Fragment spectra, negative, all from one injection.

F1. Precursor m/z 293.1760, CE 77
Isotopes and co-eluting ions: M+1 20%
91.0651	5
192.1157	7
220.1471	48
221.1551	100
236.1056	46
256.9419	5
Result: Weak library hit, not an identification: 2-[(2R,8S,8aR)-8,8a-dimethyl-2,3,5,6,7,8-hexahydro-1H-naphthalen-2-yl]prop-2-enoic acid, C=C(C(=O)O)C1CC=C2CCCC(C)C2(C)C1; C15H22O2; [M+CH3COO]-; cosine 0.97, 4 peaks. Candidate ion formulas, none certain: C17H25O4-, score 0.88. Observed at 6.3 min.

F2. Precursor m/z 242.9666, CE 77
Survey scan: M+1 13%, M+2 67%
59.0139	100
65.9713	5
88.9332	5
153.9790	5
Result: Ion C9H8BrO3-, likely [M-H]- of C9H9BrO3; structure open. This scan alone may not settle the call. (p = 0.82). Observed at 6.3 min.
Ranked candidates for C9H9BrO3 [M-H]-: 11% (3-bromo-4-hydroxyphenyl)methyl acetate, CC(=O)OCc1ccc(O)c(Br)c1; 3% (3-bromo-2-hydroxyphenyl)methyl acetate, CC(=O)OCc1cccc(Br)c1O; 86% not listed
Fragment ions: 59.0139 C2H3O2-

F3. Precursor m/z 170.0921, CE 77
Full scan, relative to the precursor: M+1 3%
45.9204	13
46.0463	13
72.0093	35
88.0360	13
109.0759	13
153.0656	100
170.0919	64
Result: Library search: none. No confident formula. Losses from the precursor: NH3 to 153.0656. Observed at 6.3 min.

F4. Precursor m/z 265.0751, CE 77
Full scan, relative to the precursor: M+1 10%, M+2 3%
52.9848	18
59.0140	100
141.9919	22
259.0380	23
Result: Tentative composition C10H17O6S-. (p = 0.52). Observed at 6.3 min.
Fragment ions: 59.0140 C2H3O2-

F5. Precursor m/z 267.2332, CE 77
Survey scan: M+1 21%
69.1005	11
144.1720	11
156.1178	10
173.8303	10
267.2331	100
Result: Tentative composition C17H31O2-. Observed at 6.3 min.

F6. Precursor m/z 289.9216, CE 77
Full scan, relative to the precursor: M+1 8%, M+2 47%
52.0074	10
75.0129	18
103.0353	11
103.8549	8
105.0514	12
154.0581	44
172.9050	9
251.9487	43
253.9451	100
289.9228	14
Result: Likely inorganic or metal-containing ion. (p = 0.80). Observed at 6.3 min.

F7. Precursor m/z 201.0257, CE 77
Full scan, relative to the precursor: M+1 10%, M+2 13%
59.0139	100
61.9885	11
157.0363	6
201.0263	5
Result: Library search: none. Candidate ion formulas, none certain: C5H13O4S2-, score 0.16. Observed at 6.4 min.

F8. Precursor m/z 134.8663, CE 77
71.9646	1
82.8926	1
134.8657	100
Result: Likely inorganic or metal-containing ion. This scan alone may not settle the call. (p = 0.78). Observed at 6.4 min.

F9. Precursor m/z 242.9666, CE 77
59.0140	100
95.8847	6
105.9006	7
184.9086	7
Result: Ion C9H8BrO3-, likely [M-H]- of C9H9BrO3; structure open. (p = 0.88). Observed at 6.4 min.
Ranked candidates for C9H9BrO3 [M-H]-: 14% (3-bromo-4-hydroxyphenyl)methyl acetate, CC(=O)OCc1ccc(O)c(Br)c1; 4% (3-bromo-2-hydroxyphenyl)methyl acetate, CC(=O)OCc1cccc(Br)c1O; 82% not listed
Fragment ions: 59.0140 C2H3O2-

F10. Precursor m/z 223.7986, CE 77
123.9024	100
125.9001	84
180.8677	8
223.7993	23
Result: Likely inorganic or metal-containing ion. This scan alone may not settle the call. (p = 0.78). Observed at 6.4 min.

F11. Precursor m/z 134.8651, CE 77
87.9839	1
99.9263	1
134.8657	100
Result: Likely inorganic or metal-containing ion. This scan alone may not settle the call. (p = 0.78). Observed at 6.4 min.

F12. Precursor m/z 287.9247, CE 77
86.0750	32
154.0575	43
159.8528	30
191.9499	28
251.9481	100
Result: Likely inorganic or metal-containing ion. (p = 0.65). Observed at 6.4 min.

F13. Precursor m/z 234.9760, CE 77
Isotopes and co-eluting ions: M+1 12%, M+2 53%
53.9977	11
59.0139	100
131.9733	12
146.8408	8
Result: Likely inorganic or metal-containing ion. This scan alone may not settle the call. (p = 0.78). Observed at 6.4 min.

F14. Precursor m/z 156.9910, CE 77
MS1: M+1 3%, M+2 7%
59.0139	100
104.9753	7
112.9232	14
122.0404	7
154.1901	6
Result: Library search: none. No confident formula. Losses from the precursor: H3PO4 to 59.0139. Observed at 6.4 min.

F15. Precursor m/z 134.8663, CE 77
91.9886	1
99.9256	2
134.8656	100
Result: Likely inorganic or metal-containing ion. This scan alone may not settle the call. (p = 0.78). Observed at 6.4 min.

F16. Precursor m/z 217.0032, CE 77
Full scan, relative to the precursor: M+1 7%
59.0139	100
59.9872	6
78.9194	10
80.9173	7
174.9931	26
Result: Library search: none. Candidate ion formulas, none certain: C4H11O6P2-, score 0.26. Losses from the precursor: C2H2O to 174.9931. Observed at 6.4 min.

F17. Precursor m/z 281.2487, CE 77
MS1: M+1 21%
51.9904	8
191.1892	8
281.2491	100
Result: Composition C18H33O2-; not identified further. This scan alone may not settle the call. Observed at 6.5 min.

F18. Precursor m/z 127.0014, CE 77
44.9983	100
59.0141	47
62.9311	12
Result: Likely salt cluster ion: C3H4O4Na-. This scan alone may not settle the call. (p = 0.95). Observed at 6.5 min.

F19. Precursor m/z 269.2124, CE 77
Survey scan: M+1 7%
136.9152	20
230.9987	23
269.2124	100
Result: Tentative composition C16H29O3-. This scan alone may not settle the call. Observed at 6.5 min.

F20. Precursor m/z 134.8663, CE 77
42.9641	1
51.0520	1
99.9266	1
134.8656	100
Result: Likely inorganic or metal-containing ion. This scan alone may not settle the call. (p = 0.78). Observed at 6.5 min.

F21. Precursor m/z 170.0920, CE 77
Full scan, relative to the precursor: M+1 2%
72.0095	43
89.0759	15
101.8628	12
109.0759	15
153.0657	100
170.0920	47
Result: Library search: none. No confident formula. Losses from the precursor: NH3 to 153.0657. Observed at 6.5 min.

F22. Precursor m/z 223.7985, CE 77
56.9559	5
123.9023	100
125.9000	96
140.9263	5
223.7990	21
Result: Likely inorganic or metal-containing ion. (p = 0.65). Observed at 6.5 min.

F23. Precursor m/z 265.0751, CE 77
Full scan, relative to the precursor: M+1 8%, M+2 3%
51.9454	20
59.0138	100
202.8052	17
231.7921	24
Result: Tentative composition C10H17O6S-. (p = 0.51). Observed at 6.5 min.
Fragment ions: 59.0138 C2H3O2-

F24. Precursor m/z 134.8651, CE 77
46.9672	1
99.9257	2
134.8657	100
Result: Likely inorganic or metal-containing ion. This scan alone may not settle the call. (p = 0.78). Observed at 6.5 min.

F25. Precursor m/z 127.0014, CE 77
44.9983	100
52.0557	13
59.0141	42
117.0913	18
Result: Likely salt cluster ion: C3H4O4Na-. This scan alone may not settle the call. (p = 0.95). Observed at 6.5 min.

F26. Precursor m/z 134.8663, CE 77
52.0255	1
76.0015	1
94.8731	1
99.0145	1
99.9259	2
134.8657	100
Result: Likely inorganic or metal-containing ion. This scan alone may not settle the call. (p = 0.78). Observed at 6.6 min.

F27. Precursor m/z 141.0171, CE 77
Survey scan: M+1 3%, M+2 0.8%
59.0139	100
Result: Tentative composition C4H6NaO4-. Another ion of the same compound would help confirm this. (p = 0.82). Observed at 6.6 min.
Fragment ions: 59.0139 C2H3O2- (C2H3NaO2 lost)

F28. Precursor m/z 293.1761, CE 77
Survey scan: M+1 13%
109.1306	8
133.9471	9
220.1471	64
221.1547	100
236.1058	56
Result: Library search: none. Candidate ion formulas, none certain: C17H25O4-, score 0.87. Observed at 6.6 min.

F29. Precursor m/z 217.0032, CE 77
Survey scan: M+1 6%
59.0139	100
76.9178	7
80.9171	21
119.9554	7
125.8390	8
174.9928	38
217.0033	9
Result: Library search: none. Candidate ion formulas, none certain: C4H11O6P2-, score 0.21; C5H5N4O4S-, score 0.08. Losses from the precursor: C2H2O to 174.9928. Observed at 6.6 min.

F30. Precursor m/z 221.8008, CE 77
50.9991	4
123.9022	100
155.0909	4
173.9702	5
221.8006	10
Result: Likely inorganic or metal-containing ion. (p = 0.65). Observed at 6.6 min.

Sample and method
Source: Escherichia coli
Mass spectrometer: Thermo Orbitrap Exploris 240
Material: bacterial cell pellet
Strain: clinical isolate
Treatment: untreated growth control
Time: 4 h
Data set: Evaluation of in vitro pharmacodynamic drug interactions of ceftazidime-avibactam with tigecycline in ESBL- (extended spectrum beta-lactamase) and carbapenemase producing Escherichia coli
